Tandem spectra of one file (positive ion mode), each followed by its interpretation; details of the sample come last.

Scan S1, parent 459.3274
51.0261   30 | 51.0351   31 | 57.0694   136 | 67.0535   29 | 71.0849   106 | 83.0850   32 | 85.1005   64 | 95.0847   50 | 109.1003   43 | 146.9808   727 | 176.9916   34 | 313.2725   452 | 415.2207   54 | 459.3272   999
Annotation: Fragments with one fitting formula: 109.1003 C8H13+, 95.0847 C7H11+, 85.1005 C6H13+, 71.0849 C5H11+, 57.0694 C4H9+. Retention time: 790 s.

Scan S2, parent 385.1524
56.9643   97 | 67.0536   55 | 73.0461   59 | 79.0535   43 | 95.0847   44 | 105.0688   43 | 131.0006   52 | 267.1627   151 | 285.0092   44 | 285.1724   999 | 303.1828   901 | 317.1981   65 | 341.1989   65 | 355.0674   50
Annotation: Composition C20H27NaO4P+; not identified further. A better scan would help confirm this. Some main peaks are unassigned, so the spectrum may be mixed. Retention time: 790 s.

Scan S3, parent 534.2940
86.0957   237 "C5H12N+" | 104.1062   999 "C5H14NO+" | 184.0724   214 | 475.2200   140 "C21H41KO7P+ (loss of C3H9N)" | 534.2892   42 "precursor"
Annotation: Probably LPC 16:0, C24H50NO7P, as [M+K]+. Estimated probability 0.82. Retention time: 793 s.

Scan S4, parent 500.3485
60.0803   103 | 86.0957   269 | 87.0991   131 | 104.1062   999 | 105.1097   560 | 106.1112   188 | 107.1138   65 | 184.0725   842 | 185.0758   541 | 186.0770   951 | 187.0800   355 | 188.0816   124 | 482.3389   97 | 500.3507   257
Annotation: Fragments with one fitting formula: 104.1062 C5H14NO+, 86.0957 C5H12N+, 60.0803 C3H10N+. Often a marker: 104.1062 (choline); isomers are possible. Retention time: 793 s.

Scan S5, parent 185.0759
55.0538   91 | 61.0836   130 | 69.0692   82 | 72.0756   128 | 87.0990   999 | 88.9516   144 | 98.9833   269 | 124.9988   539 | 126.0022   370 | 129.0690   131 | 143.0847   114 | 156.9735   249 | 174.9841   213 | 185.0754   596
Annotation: Composition C5H15NO4P+; not identified further. The selected precursor is its M+1 isotope peak. Retention time: 794 s.

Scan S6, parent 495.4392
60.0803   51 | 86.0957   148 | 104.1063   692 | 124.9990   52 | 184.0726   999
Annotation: Fragments with one fitting formula: 104.1063 C5H14NO+, 86.0957 C5H12N+, 60.0803 C3H10N+. Often a marker: 104.1063 (choline); isomers are possible. Retention time: 795 s.

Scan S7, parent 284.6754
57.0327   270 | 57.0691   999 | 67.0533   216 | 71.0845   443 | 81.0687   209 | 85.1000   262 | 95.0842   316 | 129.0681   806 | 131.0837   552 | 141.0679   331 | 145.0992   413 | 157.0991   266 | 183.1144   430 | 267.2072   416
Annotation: Fragments with one fitting formula: 71.0845 C5H11+, 67.0533 C5H7+, 57.0691 C4H9+, 57.0327 C3H5O+. Retention time: 795 s.

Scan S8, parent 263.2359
57.0694   308 "C4H9+" | 67.0537   709 "C5H7+" | 69.0693   295 "C5H9+" | 79.0535   249 "C6H7+" | 81.0692   999 "C6H9+" | 91.0535   258 "C7H7+" | 93.0691   347 "C7H9+" | 95.0849   858 "C7H11+" | 109.1004   494 "C8H13+" | 119.0847   262 "C9H11+" | 121.1003   221 "C9H13+" | 133.1002   245 "C10H13+" | 245.2254   287 "C18H29+ (loss of H2O)" | 263.2361   487 "precursor"
Annotation: Composition C18H31O+; not identified further. Class: Fatty Acyls. Estimated probability 1.00. Retention time: 795 s.

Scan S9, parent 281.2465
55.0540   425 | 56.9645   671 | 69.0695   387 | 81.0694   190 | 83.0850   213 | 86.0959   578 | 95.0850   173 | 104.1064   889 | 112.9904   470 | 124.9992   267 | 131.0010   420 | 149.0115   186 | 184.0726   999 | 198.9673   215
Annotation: Fragments with one fitting formula: 95.0850 C7H11+, 83.0850 C6H11+, 81.0694 C6H9+, 69.0695 C5H9+, 55.0540 C4H7+. Retention time: 795 s.

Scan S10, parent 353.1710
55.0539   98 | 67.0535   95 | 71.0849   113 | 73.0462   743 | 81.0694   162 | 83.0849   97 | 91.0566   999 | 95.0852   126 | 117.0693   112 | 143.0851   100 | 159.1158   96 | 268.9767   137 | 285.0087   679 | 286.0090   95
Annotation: Likely metal adduct ion. Estimated probability 0.89. Retention time: 797 s.

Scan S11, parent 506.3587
60.0804   48 "C3H10N+" | 86.0958   236 "C5H12N+" | 104.1063   999 "C5H14NO+" | 124.9991   87 "C2H6O4P+" | 184.0724   191 "C5H15NO4P+" | 506.3524   242 "precursor"
Annotation: Probably LPC O-18:2, C26H52NO6P, as [M+H]+. Estimated probability 0.77. Retention time: 797 s.

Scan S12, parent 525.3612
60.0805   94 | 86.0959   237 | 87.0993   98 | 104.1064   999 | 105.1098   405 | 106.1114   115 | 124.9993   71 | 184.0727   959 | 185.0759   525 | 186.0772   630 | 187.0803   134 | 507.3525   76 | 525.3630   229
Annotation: Fragments with one fitting formula: 104.1064 C5H14NO+, 86.0959 C5H12N+, 60.0805 C3H10N+. Often a marker: 104.1064 (choline); isomers are possible. Retention time: 797 s.

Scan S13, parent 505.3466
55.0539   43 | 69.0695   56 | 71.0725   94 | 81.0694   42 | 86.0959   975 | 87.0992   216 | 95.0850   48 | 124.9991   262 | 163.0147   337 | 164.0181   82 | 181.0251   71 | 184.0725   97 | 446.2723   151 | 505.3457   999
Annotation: Tentatively the lipid LPC O-18:3 (C26H50NO6P, [M+H]+). The selected precursor is its M+1 isotope peak. Estimated probability 0.58. Retention time: 798 s.

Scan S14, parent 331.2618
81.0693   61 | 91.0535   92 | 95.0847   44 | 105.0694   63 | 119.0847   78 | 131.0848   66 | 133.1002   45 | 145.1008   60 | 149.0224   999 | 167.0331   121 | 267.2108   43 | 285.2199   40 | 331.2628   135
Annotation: Composition C22H35O2+; not identified further. Some main peaks are unassigned, so the spectrum may be mixed. Retention time: 798 s.

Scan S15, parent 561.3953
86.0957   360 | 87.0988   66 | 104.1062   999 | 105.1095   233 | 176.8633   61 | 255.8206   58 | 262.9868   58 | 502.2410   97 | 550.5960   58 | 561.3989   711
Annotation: Fragments with one fitting formula: 104.1062 C5H14NO+, 86.0957 C5H12N+. Often a marker: 104.1062 (choline), 86.0957 (leucine or isoleucine immonium); isomers are possible. Retention time: 799 s.

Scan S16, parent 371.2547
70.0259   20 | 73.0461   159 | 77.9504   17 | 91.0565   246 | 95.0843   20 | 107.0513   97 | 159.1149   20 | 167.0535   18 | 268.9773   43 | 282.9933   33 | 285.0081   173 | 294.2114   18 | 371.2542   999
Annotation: Likely siloxane background ion. May be an in-source fragment. Estimated probability 0.95. Retention time: 801 s.

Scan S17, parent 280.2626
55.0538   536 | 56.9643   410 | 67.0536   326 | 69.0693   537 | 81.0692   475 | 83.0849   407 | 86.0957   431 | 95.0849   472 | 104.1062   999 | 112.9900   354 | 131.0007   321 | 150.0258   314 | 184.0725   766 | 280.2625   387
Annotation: Fragments with one fitting formula: 104.1062 C5H14NO+, 95.0849 C7H11+, 86.0957 C5H12N+, 83.0849 C6H11+, 81.0692 C6H9+, 69.0693 C5H9+, 67.0536 C5H7+, 55.0538 C4H7+. Often a marker: 104.1062 (choline); isomers are possible. Retention time: 801 s.

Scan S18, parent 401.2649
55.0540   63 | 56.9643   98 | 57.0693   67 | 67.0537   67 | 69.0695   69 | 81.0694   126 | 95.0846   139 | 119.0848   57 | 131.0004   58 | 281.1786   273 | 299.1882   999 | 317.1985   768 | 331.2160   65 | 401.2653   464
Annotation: Best ion formula, uncertain: C23H38NaO4+. Another ion of the same compound would help confirm this. Some main peaks are unassigned, so the spectrum may be mixed. Retention time: 803 s.

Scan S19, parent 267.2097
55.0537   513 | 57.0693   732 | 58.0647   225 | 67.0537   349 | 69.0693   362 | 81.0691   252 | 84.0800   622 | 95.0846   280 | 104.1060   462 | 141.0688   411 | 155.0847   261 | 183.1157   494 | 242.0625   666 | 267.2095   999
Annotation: Fragments with one fitting formula: 155.0847 C12H11+, 141.0688 C11H9+, 104.1060 C5H14NO+, 95.0846 C7H11+, 81.0691 C6H9+, 69.0693 C5H9+, 67.0537 C5H7+, 58.0647 C3H8N+, 57.0693 C4H9+, 55.0537 C4H7+. Often a marker: 104.1060 (choline); isomers are possible. Retention time: 803 s.

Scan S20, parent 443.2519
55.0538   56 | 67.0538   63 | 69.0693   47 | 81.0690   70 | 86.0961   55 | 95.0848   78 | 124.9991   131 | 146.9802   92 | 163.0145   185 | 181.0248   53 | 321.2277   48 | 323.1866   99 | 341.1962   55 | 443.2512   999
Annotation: Fragments with one fitting formula: 95.0848 C7H11+, 86.0961 C5H12N+, 81.0690 C6H9+, 69.0693 C5H9+, 67.0538 C5H7+, 55.0538 C4H7+. Often a marker: 86.0961 (leucine or isoleucine immonium); isomers are possible. Retention time: 804 s.

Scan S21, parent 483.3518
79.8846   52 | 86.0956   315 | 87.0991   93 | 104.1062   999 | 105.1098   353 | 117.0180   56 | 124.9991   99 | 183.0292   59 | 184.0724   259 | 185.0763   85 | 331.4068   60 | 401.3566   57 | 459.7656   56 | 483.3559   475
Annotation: Fragments with one fitting formula: 104.1062 C5H14NO+, 86.0956 C5H12N+. Often a marker: 104.1062 (choline); isomers are possible. Retention time: 804 s.

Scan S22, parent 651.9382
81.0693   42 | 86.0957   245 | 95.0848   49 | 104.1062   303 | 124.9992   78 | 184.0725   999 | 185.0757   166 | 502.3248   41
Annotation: Fragments with one fitting formula: 104.1062 C5H14NO+, 86.0957 C5H12N+. Often a marker: 104.1062 (choline); isomers are possible. Retention time: 804 s.

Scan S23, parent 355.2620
55.0538   256 "C4H7+" | 67.0537   413 "C5H7+" | 69.0693   336 "C5H9+" | 73.0462   639 | 81.0692   698 "C6H9+" | 83.0848   335 "C6H11+" | 91.0566   999 | 95.0847   701 "C7H11+" | 109.1004   403 "C8H13+" | 121.1003   227 "C9H13+" | 123.1160   224 "C9H15+" | 245.2254   299 "C18H29+" | 263.2357   318 "C18H31O+ (loss of C6H4O)" | 285.0086   684
Annotation: Best ion formula, uncertain: C24H35O2+. A better scan would help confirm this. Estimated probability 0.87. Retention time: 805 s.

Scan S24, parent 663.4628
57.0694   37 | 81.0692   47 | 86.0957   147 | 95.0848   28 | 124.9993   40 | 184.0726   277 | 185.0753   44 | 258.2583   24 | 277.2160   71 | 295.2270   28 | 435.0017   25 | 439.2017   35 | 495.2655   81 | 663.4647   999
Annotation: Fragments with one fitting formula: 95.0848 C7H11+, 86.0957 C5H12N+, 81.0692 C6H9+, 57.0694 C4H9+. Retention time: 806 s.

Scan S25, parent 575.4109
55.0538   95 "C4H7+" | 57.0695   240 "C4H9+" | 67.0537   248 "C5H7+" | 69.0693   135 "C5H9+" | 71.0850   199 "C5H11+" | 81.0693   360 "C6H9+" | 83.0849   147 "C6H11+" | 85.1005   112 "C6H13+" | 93.0692   72 "C7H9+" | 95.0848   357 "C7H11+" | 97.1004   92 "C7H13+" | 109.1004   183 "C8H13+" | 123.1159   93 "C9H15+" | 575.4103   999 "precursor"
Annotation: Likely formula C29H60O9 ([M+Na]+, ion C29H60NaO9+). Another ion of the same compound would help confirm this. Estimated probability 0.83. Retention time: 807 s.

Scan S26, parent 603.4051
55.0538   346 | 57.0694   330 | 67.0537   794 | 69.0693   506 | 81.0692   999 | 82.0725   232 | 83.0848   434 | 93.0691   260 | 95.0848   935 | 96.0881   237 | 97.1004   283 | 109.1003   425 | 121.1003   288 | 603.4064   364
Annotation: Fragments with one fitting formula: 121.1003 C9H13+, 109.1003 C8H13+, 97.1004 C7H13+, 95.0848 C7H11+, 93.0691 C7H9+, 83.0848 C6H11+, 81.0692 C6H9+, 69.0693 C5H9+, 67.0537 C5H7+, 57.0694 C4H9+, 55.0538 C4H7+. Retention time: 807 s.

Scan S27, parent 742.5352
55.0540   112 "C4H7+" | 67.0539   261 "C5H7+" | 69.0695   165 "C5H9+" | 81.0694   301 "C6H9+" | 83.0850   135 "C6H11+" | 86.0959   116 "C5H12N+" | 93.0693   83 "C7H9+" | 95.0850   280 "C7H11+" | 97.1006   90 "C7H13+" | 109.1005   125 "C8H13+" | 121.1004   96 "C9H13+" | 123.1162   77 "C9H15+" | 184.0726   999 "C5H15NO4P+" | 602.5194   480
Annotation: Best ion formula, uncertain: C41H77NO8P+. Estimated probability 0.54. Retention time: 808 s.

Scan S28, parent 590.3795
55.0538   141 "C4H7+" | 57.0694   147 "C4H9+" | 67.0538   107 "C5H7+" | 69.0693   136 "C5H9+" | 81.0691   97 "C6H9+" | 83.0849   125 "C6H11+" | 86.0957   168 "C5H12N+" | 95.0850   93 "C7H11+" | 97.1002   110 "C7H13+" | 104.1061   733 "C5H14NO+" | 124.9989   68 "C2H6O4P+" | 184.0723   999 "C5H15NO4P+" | 364.3587   66 | 572.5709   78
Annotation: Probably PC 22:2, C30H56NO8P, as [M+H]+. Estimated probability 0.71. Retention time: 808 s.

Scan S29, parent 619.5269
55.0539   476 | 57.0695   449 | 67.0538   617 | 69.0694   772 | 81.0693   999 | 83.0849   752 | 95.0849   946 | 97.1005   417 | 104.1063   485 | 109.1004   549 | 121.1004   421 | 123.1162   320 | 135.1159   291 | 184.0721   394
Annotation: Fragments with one fitting formula: 135.1159 C10H15+, 123.1162 C9H15+, 121.1004 C9H13+, 109.1004 C8H13+, 104.1063 C5H14NO+, 97.1005 C7H13+, 95.0849 C7H11+, 83.0849 C6H11+, 81.0693 C6H9+, 69.0694 C5H9+, 67.0538 C5H7+, 57.0695 C4H9+, 55.0539 C4H7+. Often a marker: 104.1063 (choline); isomers are possible. Retention time: 808 s.

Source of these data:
Organism or sample type: Homo sapiens
Instrument: Orbitrap Fusion Lumos
Method: C18 HSS T3, positive mode
Material: plasma (NIST RM 8231 suite)
Group: suite 3 material B
Extract: cold ethanol protein precipitation
Dataset: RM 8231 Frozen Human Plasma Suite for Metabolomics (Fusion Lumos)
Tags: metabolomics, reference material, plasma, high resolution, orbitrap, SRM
